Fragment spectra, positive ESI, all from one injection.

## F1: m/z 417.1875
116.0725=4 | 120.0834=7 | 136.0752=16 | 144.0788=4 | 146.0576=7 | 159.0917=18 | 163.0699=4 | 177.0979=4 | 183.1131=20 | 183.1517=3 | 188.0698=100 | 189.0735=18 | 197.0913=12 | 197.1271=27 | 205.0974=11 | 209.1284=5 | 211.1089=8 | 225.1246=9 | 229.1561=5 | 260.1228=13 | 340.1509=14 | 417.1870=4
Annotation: Small ions: 159.0917 C10H11N2+. Ranked ion formulas (unconfirmed): C19H25N6O5+ 0.15. Eluted at 341 s.

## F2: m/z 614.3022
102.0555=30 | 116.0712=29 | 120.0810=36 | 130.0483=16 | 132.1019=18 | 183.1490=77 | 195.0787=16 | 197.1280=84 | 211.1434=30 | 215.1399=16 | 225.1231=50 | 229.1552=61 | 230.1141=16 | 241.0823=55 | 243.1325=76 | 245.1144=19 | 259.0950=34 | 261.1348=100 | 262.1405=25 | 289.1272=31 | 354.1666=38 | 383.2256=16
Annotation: Small ions: 132.1019 C6H14NO2+, 120.0810 C8H10N+, 116.0712 C5H10NO2+, 102.0555 C4H8NO2+. Eluted at 366 s.

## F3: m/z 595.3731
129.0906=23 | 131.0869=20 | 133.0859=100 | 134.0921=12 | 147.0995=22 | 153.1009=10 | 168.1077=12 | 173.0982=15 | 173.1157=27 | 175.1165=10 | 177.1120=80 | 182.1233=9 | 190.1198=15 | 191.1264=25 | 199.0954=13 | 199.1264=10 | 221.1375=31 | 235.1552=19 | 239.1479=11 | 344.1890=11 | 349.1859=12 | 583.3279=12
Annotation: Small ions: 133.0859 C6H13O3+. Eluted at 401 s.

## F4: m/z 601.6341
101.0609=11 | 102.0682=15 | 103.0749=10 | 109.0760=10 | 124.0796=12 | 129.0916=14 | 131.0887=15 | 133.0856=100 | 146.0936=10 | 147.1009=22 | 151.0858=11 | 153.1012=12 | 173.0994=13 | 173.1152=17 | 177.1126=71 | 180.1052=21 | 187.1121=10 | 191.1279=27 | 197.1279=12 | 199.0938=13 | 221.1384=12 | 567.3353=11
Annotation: Small ions: 129.0916 C7H13O2+, 109.0760 C6H9N2+. Eluted at 424 s.

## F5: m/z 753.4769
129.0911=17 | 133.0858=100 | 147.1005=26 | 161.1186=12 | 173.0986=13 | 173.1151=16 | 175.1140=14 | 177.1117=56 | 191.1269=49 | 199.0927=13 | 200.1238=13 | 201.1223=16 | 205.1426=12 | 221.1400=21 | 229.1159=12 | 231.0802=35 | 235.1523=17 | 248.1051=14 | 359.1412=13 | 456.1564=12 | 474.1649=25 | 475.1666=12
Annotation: Small ions: 129.0911 C7H13O2+. Eluted at 436 s.

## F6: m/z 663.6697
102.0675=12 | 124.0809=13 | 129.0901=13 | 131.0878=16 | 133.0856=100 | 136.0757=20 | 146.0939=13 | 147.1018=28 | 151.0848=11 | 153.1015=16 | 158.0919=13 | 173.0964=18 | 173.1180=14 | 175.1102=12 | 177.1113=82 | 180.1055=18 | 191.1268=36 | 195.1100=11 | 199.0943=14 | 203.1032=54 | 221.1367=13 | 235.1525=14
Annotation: Small ions: 173.1180 C9H17O3+, 158.0919 C6H12N3O2+, 147.1018 C7H15O3+, 136.0757 C8H10NO+. Eluted at 437 s.

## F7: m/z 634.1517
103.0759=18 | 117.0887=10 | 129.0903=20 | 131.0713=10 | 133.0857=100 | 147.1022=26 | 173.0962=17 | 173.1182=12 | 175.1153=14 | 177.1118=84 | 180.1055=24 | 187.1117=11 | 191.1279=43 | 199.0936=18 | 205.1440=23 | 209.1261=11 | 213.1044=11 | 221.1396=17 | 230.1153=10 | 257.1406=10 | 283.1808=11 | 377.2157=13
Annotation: Small ions: 173.1182 C9H17O3+, 147.1022 C7H15O3+, 103.0759 C5H11O2+. Eluted at 449 s.

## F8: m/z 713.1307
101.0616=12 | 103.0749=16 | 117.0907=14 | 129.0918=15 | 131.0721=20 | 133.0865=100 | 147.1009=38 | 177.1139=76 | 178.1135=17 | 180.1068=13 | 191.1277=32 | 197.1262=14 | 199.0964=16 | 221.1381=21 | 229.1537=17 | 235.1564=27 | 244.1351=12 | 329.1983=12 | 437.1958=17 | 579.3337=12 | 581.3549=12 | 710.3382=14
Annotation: Small ions: 133.0865 C6H13O3+, 129.0918 C7H13O2+. Eluted at 459 s.

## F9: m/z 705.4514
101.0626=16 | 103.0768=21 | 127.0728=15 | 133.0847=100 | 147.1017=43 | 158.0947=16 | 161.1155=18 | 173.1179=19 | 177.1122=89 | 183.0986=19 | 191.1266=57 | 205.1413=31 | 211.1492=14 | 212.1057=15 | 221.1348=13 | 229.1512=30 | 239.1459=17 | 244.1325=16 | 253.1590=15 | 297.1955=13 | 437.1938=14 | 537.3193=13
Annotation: Small ions: 173.1179 C9H17O3+, 147.1017 C7H15O3+. Eluted at 460 s.

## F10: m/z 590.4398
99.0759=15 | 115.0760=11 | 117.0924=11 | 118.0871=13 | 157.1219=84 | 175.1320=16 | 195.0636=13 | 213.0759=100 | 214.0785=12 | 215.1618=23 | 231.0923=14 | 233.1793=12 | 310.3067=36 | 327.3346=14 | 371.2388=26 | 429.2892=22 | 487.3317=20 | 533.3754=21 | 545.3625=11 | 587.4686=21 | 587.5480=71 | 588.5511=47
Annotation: Small ions: 118.0871 C5H12NO2+, 115.0760 C6H11O2+. Eluted at 644 s.

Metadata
Organism: Staphylococcus aureus
MS platform: maXis
Strain: JE2
Treatment: monoculture
Material: culture XAD16 extract
Setting: anaerobic
Method: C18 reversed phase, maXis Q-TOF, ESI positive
Extract: methanol-water (4:1)
Medium: BHI with XAD16
Data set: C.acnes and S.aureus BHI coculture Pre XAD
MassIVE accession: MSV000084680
